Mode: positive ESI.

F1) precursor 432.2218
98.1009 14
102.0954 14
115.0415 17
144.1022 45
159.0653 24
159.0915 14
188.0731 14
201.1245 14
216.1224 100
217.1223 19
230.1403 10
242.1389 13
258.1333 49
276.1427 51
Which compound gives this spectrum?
Formula: undetermined. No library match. It comes off at 191 s.

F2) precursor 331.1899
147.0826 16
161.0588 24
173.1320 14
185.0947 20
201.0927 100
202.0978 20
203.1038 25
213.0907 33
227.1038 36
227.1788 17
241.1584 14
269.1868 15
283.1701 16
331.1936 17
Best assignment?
C20H27O4+; most likely C20H26O4 as [M+H]+. No structure assigned. It comes off at 239 s.

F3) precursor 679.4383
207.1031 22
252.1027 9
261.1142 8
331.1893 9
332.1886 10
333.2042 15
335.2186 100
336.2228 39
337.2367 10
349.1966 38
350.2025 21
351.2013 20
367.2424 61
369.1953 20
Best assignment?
Tentative composition C36H64NaO10+. This scan alone may not settle the call. It comes off at 320 s.
Annotated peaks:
m/z 351.2013 C16H31O8+
m/z 337.2367 C18H34NaO4+
m/z 333.2042 C18H30NaO4+
m/z 331.1893 C18H28NaO4+
m/z 261.1142 C15H17O4+
m/z 207.1031 C12H15O3+

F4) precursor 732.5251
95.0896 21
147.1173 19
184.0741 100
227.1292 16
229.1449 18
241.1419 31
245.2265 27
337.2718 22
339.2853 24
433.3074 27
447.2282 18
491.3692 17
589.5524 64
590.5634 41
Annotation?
Small ions: 147.1173 C11H15+. Formula: undetermined. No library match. It comes off at 455 s.

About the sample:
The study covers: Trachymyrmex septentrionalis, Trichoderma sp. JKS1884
Acquired on: maXis
Extract: dichloromethane:methanol 2:1
Time: day 0
Material: fungus garden
Treatment: PBS control
Study: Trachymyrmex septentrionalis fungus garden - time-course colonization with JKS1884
Tags: Fungal garden, Ants, Trachymyrmex septentrionalis, Fungus-growing ants, Trichoderma sp.
